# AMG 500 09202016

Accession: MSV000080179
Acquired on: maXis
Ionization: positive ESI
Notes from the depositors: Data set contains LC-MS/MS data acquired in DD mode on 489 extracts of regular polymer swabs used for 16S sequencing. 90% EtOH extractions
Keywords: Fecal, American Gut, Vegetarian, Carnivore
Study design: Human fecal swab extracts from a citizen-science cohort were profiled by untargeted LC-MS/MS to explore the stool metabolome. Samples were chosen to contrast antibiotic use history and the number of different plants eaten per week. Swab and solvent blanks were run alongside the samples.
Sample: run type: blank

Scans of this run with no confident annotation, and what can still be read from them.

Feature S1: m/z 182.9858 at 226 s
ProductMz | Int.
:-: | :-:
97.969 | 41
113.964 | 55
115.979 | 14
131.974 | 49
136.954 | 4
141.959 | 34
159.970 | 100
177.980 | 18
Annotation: Reads as inorganic or metal-containing ion.

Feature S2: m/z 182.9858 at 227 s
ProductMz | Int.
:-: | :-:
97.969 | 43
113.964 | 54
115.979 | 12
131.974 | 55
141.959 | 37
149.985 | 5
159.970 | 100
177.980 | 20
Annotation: Reads as inorganic or metal-containing ion.

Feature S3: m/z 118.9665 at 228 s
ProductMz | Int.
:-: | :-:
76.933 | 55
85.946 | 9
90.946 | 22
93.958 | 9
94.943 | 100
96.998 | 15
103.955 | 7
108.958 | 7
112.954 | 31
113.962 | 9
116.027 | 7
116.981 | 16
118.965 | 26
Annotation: Reads as inorganic or metal-containing ion.

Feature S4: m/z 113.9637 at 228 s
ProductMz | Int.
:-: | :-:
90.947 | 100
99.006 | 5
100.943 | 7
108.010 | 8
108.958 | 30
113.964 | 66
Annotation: Reads as inorganic or metal-containing ion.

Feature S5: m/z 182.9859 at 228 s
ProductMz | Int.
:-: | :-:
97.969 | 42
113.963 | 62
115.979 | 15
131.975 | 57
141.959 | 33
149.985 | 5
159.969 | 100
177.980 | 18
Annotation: Reads as inorganic or metal-containing ion.

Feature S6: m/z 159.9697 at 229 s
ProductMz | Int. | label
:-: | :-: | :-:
74.940 | 6 | 
90.948 | 17 | 
97.967 | 41 | 
113.964 | 75 | C3NO2S+ (CH2O2 lost)
115.979 | 13 | C3H2NO2S+ (CO2 lost)
117.978 | 6 | 
118.942 | 16 | 
128.949 | 6 | 
131.976 | 64 | C3H2NO3S+ (CO lost)
133.992 | 7 | 
141.959 | 13 | C4NO3S+ (H2O lost)
149.987 | 9 | 
154.965 | 16 | 
159.970 | 100 | precursor
Annotation: Tentative composition C4H2NO4S+.

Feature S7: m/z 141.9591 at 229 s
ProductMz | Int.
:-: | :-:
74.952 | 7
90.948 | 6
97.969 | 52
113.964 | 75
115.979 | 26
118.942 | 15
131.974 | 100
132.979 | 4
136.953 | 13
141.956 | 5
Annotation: Reads as inorganic or metal-containing ion.

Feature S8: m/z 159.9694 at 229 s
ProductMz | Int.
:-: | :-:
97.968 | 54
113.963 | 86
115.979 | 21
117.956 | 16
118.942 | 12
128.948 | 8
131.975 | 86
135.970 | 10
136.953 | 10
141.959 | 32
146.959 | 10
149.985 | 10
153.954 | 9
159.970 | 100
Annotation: Reads as inorganic or metal-containing ion.

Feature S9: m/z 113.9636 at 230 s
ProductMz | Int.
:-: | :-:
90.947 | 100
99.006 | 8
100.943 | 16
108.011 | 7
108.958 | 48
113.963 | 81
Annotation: Reads as inorganic or metal-containing ion.

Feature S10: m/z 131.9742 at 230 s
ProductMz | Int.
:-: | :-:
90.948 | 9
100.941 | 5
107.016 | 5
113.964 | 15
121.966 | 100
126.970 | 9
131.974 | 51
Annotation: Reads as iron adduct ion (FeC2H6NO2+).

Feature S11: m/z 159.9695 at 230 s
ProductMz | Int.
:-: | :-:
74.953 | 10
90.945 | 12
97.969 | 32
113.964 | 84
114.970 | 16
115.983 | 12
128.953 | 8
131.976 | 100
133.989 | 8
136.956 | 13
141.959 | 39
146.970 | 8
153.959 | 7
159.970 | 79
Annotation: Reads as inorganic or metal-containing ion.

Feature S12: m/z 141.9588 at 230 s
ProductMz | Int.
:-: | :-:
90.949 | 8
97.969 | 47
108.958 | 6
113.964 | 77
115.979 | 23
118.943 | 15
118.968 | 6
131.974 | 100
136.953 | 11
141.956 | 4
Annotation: Reads as inorganic or metal-containing ion.

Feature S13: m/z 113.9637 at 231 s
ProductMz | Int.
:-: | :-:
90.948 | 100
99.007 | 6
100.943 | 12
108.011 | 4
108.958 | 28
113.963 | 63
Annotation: Reads as inorganic or metal-containing ion.

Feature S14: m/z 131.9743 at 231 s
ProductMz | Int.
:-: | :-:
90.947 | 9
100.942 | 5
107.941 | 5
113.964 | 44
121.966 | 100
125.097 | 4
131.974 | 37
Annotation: Reads as iron adduct ion (FeC2H6NO2+).

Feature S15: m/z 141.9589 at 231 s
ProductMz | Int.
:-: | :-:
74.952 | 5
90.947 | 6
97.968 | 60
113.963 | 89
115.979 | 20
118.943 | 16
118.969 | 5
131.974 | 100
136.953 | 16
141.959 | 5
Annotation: Reads as inorganic or metal-containing ion.

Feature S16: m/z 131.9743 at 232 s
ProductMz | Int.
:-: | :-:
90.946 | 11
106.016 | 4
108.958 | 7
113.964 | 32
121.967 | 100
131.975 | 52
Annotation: Reads as iron adduct ion (FeC2H6NO2+).

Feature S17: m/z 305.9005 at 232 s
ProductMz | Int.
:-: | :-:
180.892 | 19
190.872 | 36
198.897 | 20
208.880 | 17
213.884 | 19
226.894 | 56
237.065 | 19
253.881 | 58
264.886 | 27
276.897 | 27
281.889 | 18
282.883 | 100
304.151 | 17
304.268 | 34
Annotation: No confident formula. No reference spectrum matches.

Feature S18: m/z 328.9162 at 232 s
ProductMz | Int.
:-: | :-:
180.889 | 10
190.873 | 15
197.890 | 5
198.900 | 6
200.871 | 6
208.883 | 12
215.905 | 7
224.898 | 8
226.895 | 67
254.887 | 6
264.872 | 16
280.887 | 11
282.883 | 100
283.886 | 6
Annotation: Reads as inorganic or metal-containing ion.

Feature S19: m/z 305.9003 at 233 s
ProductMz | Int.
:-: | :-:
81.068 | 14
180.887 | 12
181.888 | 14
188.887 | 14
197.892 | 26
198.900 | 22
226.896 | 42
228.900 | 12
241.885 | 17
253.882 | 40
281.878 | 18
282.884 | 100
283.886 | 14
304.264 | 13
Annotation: Neutral losses: CH2O2 + H2O to 241.885. No confident formula. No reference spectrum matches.

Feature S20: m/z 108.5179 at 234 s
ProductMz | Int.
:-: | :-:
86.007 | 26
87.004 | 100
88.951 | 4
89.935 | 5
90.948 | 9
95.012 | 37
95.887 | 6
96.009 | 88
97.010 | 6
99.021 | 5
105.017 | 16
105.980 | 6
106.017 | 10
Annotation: No confident formula. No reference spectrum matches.

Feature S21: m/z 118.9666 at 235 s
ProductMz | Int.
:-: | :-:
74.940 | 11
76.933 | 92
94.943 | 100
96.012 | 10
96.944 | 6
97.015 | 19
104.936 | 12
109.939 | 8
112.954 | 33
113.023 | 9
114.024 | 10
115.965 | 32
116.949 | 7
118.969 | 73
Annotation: Reads as inorganic or metal-containing ion.

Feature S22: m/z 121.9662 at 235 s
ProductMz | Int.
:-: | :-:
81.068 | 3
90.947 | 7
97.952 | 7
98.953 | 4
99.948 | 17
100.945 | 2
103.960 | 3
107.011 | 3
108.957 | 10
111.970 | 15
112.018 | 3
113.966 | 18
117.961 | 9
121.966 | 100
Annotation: Reads as inorganic or metal-containing ion.

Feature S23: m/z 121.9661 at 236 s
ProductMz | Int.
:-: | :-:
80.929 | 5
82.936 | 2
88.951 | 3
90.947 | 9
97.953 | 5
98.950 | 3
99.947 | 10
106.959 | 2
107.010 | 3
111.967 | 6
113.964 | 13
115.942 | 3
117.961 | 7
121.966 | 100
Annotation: Reads as inorganic or metal-containing ion.

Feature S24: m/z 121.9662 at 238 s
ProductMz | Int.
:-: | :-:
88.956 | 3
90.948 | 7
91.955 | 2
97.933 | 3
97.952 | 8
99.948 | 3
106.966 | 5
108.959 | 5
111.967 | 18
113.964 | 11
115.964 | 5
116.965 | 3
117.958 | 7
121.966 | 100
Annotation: Reads as inorganic or metal-containing ion. This scan alone may not settle the call.

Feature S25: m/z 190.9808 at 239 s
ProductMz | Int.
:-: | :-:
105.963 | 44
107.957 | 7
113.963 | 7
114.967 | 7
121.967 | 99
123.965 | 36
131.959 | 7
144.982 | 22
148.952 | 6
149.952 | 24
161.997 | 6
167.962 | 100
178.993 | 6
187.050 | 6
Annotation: Reads as inorganic or metal-containing ion.

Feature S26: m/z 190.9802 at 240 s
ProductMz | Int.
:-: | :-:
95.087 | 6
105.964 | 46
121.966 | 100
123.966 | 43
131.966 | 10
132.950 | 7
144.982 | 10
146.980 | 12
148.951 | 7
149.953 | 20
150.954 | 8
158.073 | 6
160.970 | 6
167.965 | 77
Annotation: Reads as inorganic or metal-containing ion.

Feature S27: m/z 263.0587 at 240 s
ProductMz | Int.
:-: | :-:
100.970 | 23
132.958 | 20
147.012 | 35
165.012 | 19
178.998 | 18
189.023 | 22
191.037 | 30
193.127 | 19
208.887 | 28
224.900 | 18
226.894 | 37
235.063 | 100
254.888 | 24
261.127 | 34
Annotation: Neutral losses: CO to 235.063. No confident formula. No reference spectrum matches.

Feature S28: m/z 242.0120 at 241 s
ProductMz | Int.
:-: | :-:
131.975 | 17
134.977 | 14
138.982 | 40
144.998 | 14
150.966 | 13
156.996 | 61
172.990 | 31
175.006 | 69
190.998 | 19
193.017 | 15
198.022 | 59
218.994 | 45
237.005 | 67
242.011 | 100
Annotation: Reads as iron adduct ion (FeC8H12NO4+). This scan alone may not settle the call.

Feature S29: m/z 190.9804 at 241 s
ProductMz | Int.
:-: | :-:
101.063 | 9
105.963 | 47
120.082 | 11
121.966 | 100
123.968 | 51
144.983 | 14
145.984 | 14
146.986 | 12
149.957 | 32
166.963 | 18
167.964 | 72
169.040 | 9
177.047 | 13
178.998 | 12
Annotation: Reads as inorganic or metal-containing ion. This scan alone may not settle the call.
